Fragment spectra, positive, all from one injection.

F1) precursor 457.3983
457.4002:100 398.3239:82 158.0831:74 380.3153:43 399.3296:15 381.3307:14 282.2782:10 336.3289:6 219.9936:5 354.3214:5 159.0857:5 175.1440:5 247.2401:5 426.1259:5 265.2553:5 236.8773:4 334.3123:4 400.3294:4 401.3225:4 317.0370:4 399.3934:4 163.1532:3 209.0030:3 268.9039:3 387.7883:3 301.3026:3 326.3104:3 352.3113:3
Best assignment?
Mass differences fit C3H9N to 398.3239. Formula candidates: C26H53N2O4+ (score 0.15, explains 58%). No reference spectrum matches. RT 463 s.

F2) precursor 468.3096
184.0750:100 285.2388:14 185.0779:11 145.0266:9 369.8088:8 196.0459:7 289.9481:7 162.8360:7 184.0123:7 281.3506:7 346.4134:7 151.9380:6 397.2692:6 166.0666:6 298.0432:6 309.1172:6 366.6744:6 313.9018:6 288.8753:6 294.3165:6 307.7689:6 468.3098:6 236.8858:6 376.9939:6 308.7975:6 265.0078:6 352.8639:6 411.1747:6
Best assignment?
Ion formula probably C22H47NO7P+. RT 433 s.
Annotated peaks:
m/z 145.0266 C2H10O5P+
m/z 184.0750 C12H10NO+
m/z 294.3165 C20H40N+
m/z 397.2692 C19H42O6P+
m/z 468.3098 C22H47NO7P+ precursor

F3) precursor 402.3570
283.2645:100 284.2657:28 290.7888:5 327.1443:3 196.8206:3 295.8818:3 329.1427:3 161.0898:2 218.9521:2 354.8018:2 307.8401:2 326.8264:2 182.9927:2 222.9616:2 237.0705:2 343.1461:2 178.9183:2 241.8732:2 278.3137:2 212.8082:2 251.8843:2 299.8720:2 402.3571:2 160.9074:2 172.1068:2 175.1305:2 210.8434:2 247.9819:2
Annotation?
Ion formula probably C23H48NO4+. RT 491 s.
Annotated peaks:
m/z 283.2645 C18H35O2+
m/z 402.3571 C23H48NO4+ precursor

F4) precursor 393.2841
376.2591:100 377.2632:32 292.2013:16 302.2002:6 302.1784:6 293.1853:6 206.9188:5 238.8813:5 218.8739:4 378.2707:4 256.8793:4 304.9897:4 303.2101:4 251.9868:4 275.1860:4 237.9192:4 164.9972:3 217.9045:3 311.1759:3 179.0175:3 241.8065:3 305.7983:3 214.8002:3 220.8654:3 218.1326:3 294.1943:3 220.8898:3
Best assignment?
[M+NH4]+ of C21H33N3O3; best candidate, uncertain: CC(C)(C)C(=O)Nc1cc(NC(=O)C(C)(C)C)cc(NC(=O)C(C)(C)C)c1. This scan alone may not settle the call. RT 401 s.
Annotated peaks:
m/z 292.2013 C16H26N3O2+
m/z 293.1853 C16H25N2O3+
m/z 376.2591 C21H34N3O3+
Candidates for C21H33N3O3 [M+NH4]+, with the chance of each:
CC(C)(C)C(=O)Nc1cc(NC(=O)C(C)(C)C)cc(NC(=O)C(C)(C)C)c1 (0.56)
N-[3,5-bis(2-methylbutanoylamino)phenyl]-2-methylbutanamide, CCC(C)C(=O)Nc1cc(NC(=O)C(C)CC)cc(NC(=O)C(C)CC)c1 (0.04)
not listed (0.40)

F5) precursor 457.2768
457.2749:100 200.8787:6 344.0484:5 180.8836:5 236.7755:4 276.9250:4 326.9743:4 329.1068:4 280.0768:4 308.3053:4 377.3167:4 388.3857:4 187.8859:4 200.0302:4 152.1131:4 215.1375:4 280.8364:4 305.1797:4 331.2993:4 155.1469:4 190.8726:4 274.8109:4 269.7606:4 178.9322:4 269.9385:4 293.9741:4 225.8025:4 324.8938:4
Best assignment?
Ion formula probably C22H42NaO8+. This ion alone may not settle the call. RT 492 s.

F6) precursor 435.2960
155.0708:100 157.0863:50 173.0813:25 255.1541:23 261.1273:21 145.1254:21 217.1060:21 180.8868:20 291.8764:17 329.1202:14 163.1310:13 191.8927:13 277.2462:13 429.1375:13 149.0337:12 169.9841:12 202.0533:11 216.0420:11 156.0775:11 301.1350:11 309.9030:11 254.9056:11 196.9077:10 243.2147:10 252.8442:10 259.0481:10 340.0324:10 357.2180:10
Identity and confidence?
[M+H]+ of C22H42O8; a weak lead is Bis[2-(2-butoxyethoxy)ethyl] hexandioate, CCCCOCCOCCOC(=O)CCCCC(=O)OCCOCCOCCCC or something close to it. Much of the strong signal is not assigned to this ion. RT 494 s.

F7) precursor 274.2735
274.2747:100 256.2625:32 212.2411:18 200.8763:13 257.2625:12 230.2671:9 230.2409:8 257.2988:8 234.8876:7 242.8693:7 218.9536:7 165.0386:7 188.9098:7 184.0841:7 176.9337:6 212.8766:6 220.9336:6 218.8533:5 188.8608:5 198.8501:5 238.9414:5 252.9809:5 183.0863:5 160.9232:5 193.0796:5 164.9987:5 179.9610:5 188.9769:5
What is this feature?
Ion formula probably C16H36NO2+. RT 368 s.

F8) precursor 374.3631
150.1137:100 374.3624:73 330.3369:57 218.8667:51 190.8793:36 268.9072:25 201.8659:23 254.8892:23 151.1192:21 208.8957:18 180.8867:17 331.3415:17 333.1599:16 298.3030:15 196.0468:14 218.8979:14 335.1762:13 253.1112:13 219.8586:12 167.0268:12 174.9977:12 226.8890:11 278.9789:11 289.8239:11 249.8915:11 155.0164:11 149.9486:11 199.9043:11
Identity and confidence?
Ion formula probably C22H48NO3+. Much of the strong signal is not assigned to this ion. RT 460 s.

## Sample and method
Run details: run type: medium control; extract: acetonitrile; medium: 10% cheese curd agar; method: Bruker compact qTOF, 90% methanol
Study: 20200311 Pseudomonas psychrophila sp JB418 MS2
Tags: Pseudomonas psychrophila
Repository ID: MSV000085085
